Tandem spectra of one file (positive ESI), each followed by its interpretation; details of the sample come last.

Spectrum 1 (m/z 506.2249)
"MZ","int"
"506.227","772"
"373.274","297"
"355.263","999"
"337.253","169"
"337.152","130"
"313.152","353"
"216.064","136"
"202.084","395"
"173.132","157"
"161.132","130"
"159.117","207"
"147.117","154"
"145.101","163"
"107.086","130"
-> Likely formula C26H33N3O6 ([M+Na]+, ion C26H33N3NaO6+). (p = 0.74). tR 4.1 min.
Peak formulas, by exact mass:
- 506.227: C26H33N3NaO6+ (precursor)
- 337.253: C24H33O+
- 337.152: C18H22N2NaO3+
- 313.152: C16H22N2NaO3+
- 216.064: C10H11NNaO3+
- 202.084: C10H13NNaO2+
- 173.132: C13H17+
- 161.132: C12H17+
- 159.117: C12H15+
- 147.117: C11H15+
- 145.101: C11H13+
- 107.086: C8H11+

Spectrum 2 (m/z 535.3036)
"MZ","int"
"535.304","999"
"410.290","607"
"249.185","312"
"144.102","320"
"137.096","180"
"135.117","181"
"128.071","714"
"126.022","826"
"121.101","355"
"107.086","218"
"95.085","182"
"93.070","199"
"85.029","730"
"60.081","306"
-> Likely formula C25H46N2O8S ([M+H]+, ion C25H47N2O8S+). (p = 0.81). tR 4.1 min.
Peak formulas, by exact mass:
- 535.304: C25H47N2O8S+ (precursor)
- 410.290: C23H40NO5+
- 249.185: C16H25O2+
- 144.102: C7H14NO2+
- 137.096: C9H13O+
- 135.117: C10H15+
- 128.071: C6H10NO2+
- 126.022: C2H8NO3S+
- 121.101: C9H13+
- 107.086: C8H11+
- 95.085: C7H11+
- 93.070: C7H9+
- 85.029: C4H5O2+
- 60.081: C3H10N+
Structure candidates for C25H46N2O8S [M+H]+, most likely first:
- C[N+](C)(C)CC(CC(=O)[O-])OC(=O)CCCCCCCC=CCCCCCC(=O)NCCS(=O)(=O)O (in silico) 0.18
- something else 0.82

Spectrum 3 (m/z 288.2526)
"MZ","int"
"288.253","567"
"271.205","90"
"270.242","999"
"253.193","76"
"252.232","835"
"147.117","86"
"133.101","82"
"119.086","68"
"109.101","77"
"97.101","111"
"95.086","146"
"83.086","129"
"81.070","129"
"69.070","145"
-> A weak lead: SPB 16:1;O3, C16H33NO3, [M+H]+. (p = 0.51). tR 4.1 min.
Peak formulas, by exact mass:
- 288.253: C16H34NO3+ (precursor)
- 270.242: C16H32NO2+ (H2O lost)
- 252.232: C16H30NO+ (2 H2O lost)
- 147.117: C11H15+
- 133.101: C10H13+
- 119.086: C9H11+
- 109.101: C8H13+
- 97.101: C7H13+
- 95.086: C7H11+
- 83.086: C6H11+
- 81.070: C6H9+
- 69.070: C5H9+

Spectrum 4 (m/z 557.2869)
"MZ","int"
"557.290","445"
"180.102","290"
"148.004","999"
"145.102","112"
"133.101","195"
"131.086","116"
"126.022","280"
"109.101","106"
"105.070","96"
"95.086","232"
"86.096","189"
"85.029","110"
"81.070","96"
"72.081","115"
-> Likely formula C25H46N2O8S ([M+Na]+, ion C25H46N2NaO8S+). This ion alone may not settle the call. (p = 0.77). tR 4.2 min.
Peak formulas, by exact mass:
- 557.290: C25H46N2NaO8S+ (precursor)
- 180.102: C10H14NO2+
- 145.102: C11H13+
- 133.101: C10H13+
- 131.086: C10H11+
- 126.022: C2H8NO3S+
- 109.101: C8H13+
- 105.070: C8H9+
- 95.086: C7H11+
- 86.096: C5H12N+
- 85.029: C4H5O2+
- 81.070: C6H9+
- 72.081: C4H10N+

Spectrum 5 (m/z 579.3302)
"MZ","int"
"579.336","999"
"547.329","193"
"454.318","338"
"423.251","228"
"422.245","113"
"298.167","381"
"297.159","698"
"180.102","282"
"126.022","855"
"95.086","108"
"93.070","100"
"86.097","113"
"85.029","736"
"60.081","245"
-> Low-mass fragments fit 95.086 C7H11+, 93.070 C7H9+, 86.097 C5H12N+, 85.029 C4H5O2+, 60.081 C3H10N+. Possible markers: 85.029 (the acylcarnitine marker). No formula scored well. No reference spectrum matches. tR 4.2 min.

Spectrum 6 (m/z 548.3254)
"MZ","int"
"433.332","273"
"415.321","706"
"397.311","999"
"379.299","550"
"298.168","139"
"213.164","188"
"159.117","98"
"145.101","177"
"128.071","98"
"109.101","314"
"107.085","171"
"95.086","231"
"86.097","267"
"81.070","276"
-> Ion formula probably C27H50NO8S+. tR 4.2 min.

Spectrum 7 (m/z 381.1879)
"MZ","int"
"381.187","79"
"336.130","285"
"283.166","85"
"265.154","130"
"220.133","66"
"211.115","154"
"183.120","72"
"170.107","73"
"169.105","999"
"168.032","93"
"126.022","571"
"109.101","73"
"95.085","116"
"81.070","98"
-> Mass differences fit C2H7N to 336.130. Low-mass fragments fit 109.101 C8H13+, 95.085 C7H11+, 81.070 C6H9+. Candidate ion formulas, none certain: C16H33N2O4S2+ (87% of fragment height). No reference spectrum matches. tR 4.2 min.

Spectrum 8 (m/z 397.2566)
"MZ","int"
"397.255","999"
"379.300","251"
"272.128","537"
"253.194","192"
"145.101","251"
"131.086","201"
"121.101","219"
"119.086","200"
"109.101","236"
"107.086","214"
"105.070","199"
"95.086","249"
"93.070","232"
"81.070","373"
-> Ion formula probably C20H38NaO6+. This ion alone may not settle the call. (p = 0.85). tR 4.2 min.
Peak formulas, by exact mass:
- 397.255: C20H38NaO6+ (precursor)
- 145.101: C11H13+
- 131.086: C10H11+
- 121.101: C9H13+
- 119.086: C9H11+
- 109.101: C8H13+
- 107.086: C8H11+
- 105.070: C8H9+
- 95.086: C7H11+
- 93.070: C7H9+
- 81.070: C6H9+

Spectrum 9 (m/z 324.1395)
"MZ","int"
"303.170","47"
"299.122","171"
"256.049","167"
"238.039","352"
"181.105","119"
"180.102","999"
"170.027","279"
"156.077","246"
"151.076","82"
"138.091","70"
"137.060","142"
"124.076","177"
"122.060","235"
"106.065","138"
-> Low-mass fragments fit 156.077 C6H10N3O2+, 124.076 C7H10NO+, 106.065 C7H8N+. No formula scored well. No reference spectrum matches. tR 4.2 min.

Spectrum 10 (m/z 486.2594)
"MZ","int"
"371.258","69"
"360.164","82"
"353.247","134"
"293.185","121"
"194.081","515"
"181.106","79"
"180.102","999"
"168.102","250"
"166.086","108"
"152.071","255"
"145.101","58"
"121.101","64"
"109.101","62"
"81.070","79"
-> Likely formula C26H35N3O6 ([M+H]+, ion C26H36N3O6+). (p = 0.77). tR 4.2 min.
Peak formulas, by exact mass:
- 371.258: C24H35O3+
- 353.247: C24H33O2+
- 293.185: C16H25N2O3+
- 194.081: C10H12NO3+
- 180.102: C10H14NO2+
- 168.102: C9H14NO2+
- 166.086: C9H12NO2+
- 152.071: C8H10NO2+
- 145.101: C11H13+
- 121.101: C9H13+
- 109.101: C8H13+
- 81.070: C6H9+
Structure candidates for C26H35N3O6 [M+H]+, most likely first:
- CCC1C(=O)NC(Cc2[nH]c(Cc3[nH]c(C=O)c(C)c3CCC(=O)O)c(CCC(=O)O)c2C)C1C (in silico) 0.12
- something else 0.88

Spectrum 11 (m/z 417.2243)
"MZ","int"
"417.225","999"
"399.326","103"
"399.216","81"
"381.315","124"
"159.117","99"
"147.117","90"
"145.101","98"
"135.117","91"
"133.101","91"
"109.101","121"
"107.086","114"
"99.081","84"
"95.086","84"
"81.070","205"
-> Likely formula C22H34O6 ([M+Na]+, ion C22H34NaO6+). (p = 0.89). tR 4.2 min.
Peak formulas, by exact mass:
- 417.225: C22H34NaO6+ (precursor)
- 399.216: C22H32NaO5+ (H2O lost)
- 159.117: C12H15+
- 147.117: C11H15+
- 145.101: C11H13+
- 135.117: C10H15+
- 133.101: C10H13+
- 109.101: C8H13+
- 107.086: C8H11+
- 99.081: C6H11O+
- 95.086: C7H11+
- 81.070: C6H9+

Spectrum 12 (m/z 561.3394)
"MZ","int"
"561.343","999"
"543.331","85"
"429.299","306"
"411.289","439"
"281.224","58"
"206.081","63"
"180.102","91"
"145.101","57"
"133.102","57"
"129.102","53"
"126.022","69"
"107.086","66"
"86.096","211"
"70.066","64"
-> Mass differences fit C5H8O4 to 429.299. Low-mass fragments fit 145.101 C11H13+, 133.102 C10H13+, 107.086 C8H11+, 86.096 C5H12N+, 70.066 C4H8N+. Possible markers: 86.096 (leucine or isoleucine immonium). No formula scored well. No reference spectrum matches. tR 4.2 min.

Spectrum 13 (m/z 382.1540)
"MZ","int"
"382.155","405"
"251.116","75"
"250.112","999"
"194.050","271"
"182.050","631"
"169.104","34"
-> [M+H]+ of C16H23N5O4S, probably CSc1nc(NCC=C(C)C)c2ncn(C3OC(CO)C(O)C3O)c2n1. Likely class: Purine nucleosides. (p = 0.74). tR 4.2 min.
Peak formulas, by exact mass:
- 382.155: C16H24N5O4S+ (precursor)
- 250.112: C11H16N5S+ (*n1cnc2c(NCC=C(C)C)nc(SC)nc21)
- 194.050: C7H8N5S+
- 182.050: C6H8N5S+
Structure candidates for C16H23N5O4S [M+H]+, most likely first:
- CSc1nc(NCC=C(C)C)c2ncn(C3OC(CO)C(O)C3O)c2n1 0.74
- something else 0.26

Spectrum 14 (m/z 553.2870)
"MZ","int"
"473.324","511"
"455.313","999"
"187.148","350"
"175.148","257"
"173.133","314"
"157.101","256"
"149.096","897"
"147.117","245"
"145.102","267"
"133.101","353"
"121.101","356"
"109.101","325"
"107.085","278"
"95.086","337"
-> Low-mass fragments fit 173.133 C13H17+, 157.101 C12H13+, 149.096 C10H13O+, 147.117 C11H15+, 145.102 C11H13+, 133.101 C10H13+, 121.101 C9H13+, 109.101 C8H13+, 107.085 C8H11+, 95.086 C7H11+. No formula scored well. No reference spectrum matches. tR 4.2 min.

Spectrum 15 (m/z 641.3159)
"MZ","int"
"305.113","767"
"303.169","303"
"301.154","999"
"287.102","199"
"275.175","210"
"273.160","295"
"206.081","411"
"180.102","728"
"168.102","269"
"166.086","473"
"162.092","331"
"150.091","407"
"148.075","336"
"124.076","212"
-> Low-mass fragments fit 150.091 C9H12NO+. No formula scored well. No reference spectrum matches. tR 4.3 min.

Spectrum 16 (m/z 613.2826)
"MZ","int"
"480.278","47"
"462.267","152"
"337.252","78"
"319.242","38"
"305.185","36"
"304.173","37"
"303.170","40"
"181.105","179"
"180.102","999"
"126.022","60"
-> Tentatively 3-Sulfocholyltaurine, CC(CCC(=O)NCCS(=O)(=O)O)C1CCC2C3C(O)CC4CC(OS(=O)(=O)O)CCC4(C)C3CC(O)C12C or a related isomer (C26H45NO10S2, [M+NH4]+). Likely class: Steroids and steroid derivatives. (p = 0.51). tR 4.3 min.
Peak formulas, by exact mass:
- 180.102: C10H14NO2+
- 126.022: C2H8NO3S+
Structure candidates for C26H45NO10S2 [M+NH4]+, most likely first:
- 3-Sulfocholyltaurine, CC(CCC(=O)NCCS(=O)(=O)O)C1CCC2C3C(O)CC4CC(OS(=O)(=O)O)CCC4(C)C3CC(O)C12C 0.13
- CC(CCC(=O)NCCS(=O)(=O)O)C1CCC2C3C(OS(=O)(=O)O)CC4CC(O)CCC4(C)C3CC(O)C12C 0.06
- CC(CCC(=O)NCCS(=O)(=O)O)C1CCC2C3C(OS(=O)(=O)O)C(O)C4CC(O)CCC4(C)C3CCC12C 0.04
- something else 0.77

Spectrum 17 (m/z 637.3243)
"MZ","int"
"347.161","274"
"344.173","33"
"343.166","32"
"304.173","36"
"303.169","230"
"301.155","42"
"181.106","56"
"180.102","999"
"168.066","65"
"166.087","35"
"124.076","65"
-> Low-mass fragments fit 168.066 C8H10NO3+, 124.076 C7H10NO+. No formula scored well. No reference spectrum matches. tR 4.3 min.

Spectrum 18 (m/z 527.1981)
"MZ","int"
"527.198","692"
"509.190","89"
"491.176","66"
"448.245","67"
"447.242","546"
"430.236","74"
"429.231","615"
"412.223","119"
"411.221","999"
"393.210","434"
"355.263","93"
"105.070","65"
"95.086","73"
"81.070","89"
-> Mass differences fit SO3 to 447.242. Low-mass fragments fit 105.070 C8H9+, 95.086 C7H11+, 81.070 C6H9+. No formula scored well. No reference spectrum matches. tR 4.3 min.

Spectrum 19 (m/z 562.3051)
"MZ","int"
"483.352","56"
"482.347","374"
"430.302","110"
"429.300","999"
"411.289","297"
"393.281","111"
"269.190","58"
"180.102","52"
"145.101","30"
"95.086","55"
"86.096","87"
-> Ion formula probably C27H48NO9S+. tR 4.3 min.

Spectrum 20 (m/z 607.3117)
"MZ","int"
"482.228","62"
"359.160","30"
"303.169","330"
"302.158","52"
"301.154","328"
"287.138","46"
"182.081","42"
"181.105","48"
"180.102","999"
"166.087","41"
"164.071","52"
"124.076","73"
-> Likely formula C33H42N4O7 ([M+H]+, ion C33H43N4O7+). Likely class: Tetrapyrroles and derivatives. (p = 0.88). tR 4.3 min.
Peak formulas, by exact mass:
- 482.228: C26H32N3O6+
- 303.169: C17H23N2O3+
- 301.154: C17H21N2O3+
- 287.138: C16H19N2O3+
- 182.081: C9H12NO3+
- 180.102: C10H14NO2+
- 166.087: C9H12NO2+
- 164.071: C9H10NO2+
- 124.076: C7H10NO+

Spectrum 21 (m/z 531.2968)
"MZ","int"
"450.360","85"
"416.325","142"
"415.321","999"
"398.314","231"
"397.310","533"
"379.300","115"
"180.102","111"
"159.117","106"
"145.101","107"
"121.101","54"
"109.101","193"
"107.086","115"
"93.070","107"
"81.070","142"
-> Composition C27H47O8S+; not identified further. tR 4.3 min.

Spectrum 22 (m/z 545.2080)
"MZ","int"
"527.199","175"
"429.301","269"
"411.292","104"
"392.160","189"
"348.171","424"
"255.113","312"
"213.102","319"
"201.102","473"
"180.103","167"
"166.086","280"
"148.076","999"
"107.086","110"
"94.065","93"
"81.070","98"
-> Mass differences fit H2O to 527.199. Low-mass fragments fit 107.086 C8H11+, 94.065 C6H8N+, 81.070 C6H9+. Candidate ion formulas, none certain: C22H33N4O12+ (87% of fragment height). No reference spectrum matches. tR 4.3 min.

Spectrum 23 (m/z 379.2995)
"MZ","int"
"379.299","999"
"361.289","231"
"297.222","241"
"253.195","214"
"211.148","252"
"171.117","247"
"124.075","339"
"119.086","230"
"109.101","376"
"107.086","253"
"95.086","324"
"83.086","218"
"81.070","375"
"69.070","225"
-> Ion formula probably C27H39O+. (p = 0.83). tR 4.3 min.
Peak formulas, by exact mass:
- 379.299: C27H39O+ (precursor)
- 361.289: C27H37+ (H2O lost)
- 297.222: C21H29O+ (C6H10 lost)
- 253.195: C19H25+
- 211.148: C16H19+
- 171.117: C13H15+
- 119.086: C9H11+
- 109.101: C8H13+
- 107.086: C8H11+
- 95.086: C7H11+
- 83.086: C6H11+
- 81.070: C6H9+
- 69.070: C5H9+

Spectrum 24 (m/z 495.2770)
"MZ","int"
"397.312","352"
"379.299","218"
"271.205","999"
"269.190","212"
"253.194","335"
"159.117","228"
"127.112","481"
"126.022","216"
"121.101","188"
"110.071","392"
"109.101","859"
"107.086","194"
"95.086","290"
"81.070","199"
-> Low-mass fragments fit 159.117 C12H15+, 121.101 C9H13+, 109.101 C8H13+, 107.086 C8H11+, 95.086 C7H11+, 81.070 C6H9+. No formula scored well. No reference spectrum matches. tR 4.3 min.

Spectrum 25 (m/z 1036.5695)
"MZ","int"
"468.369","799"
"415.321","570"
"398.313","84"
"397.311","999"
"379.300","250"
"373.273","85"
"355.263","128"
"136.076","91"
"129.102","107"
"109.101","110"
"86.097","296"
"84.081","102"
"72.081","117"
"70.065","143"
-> Low-mass fragments fit 136.076 C8H10NO+, 129.102 C6H13N2O+, 109.101 C8H13+, 86.097 C5H12N+, 84.081 C5H10N+, 72.081 C4H10N+, 70.065 C4H8N+. Possible markers: 86.097 (leucine or isoleucine immonium). No formula scored well. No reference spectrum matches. tR 4.3 min.

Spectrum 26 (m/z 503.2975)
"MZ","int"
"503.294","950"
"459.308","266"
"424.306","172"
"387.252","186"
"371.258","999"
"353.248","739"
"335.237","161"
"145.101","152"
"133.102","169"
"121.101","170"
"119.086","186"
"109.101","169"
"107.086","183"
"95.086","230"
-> Mass differences fit CO2 to 459.308. Low-mass fragments fit 145.101 C11H13+, 133.102 C10H13+, 121.101 C9H13+, 119.086 C9H11+, 109.101 C8H13+, 107.086 C8H11+, 95.086 C7H11+. Candidate ion formulas, none certain: C29H43O7+ (95% of fragment height); C27H44NaO7+ (95% of fragment height). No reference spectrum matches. tR 4.3 min.

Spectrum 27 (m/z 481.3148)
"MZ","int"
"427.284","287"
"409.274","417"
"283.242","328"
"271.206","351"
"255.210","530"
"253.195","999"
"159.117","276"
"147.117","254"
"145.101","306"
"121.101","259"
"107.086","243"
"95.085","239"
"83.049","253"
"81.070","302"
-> Likely formula C27H44O7 ([M+H]+, ion C27H45O7+). Likely class: Steroids and steroid derivatives. (p = 0.82). tR 4.3 min.
Peak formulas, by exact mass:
- 427.284: C27H39O4+ (3 H2O lost)
- 409.274: C27H37O3+ (H8O4 lost)
- 283.242: C21H31+
- 271.206: C19H27O+
- 255.210: C19H27+
- 253.195: C19H25+
- 159.117: C12H15+
- 147.117: C11H15+
- 145.101: C11H13+
- 121.101: C9H13+
- 107.086: C8H11+
- 95.085: C7H11+
- 83.049: C5H7O+
- 81.070: C6H9+

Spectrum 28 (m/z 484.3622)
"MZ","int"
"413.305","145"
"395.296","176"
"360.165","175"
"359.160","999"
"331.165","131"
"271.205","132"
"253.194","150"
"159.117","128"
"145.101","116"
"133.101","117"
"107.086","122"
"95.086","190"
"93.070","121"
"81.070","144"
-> Ion formula probably C27H50NO6+. This ion alone may not settle the call. (p = 0.84). tR 4.3 min.
Peak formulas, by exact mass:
- 413.305: C27H41O3+ (H9NO3 lost)
- 395.296: C27H39O2+ (H11NO4 lost)
- 159.117: C12H15+
- 145.101: C11H13+
- 133.101: C10H13+
- 107.086: C8H11+
- 95.086: C7H11+
- 93.070: C7H9+
- 81.070: C6H9+

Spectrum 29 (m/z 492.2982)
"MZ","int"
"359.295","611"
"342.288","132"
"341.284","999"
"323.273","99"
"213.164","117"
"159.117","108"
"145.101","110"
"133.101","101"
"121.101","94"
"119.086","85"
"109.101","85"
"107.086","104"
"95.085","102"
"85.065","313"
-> Likely formula C24H42O7S ([M+NH4]+, ion C24H46NO7S+). tR 4.4 min.
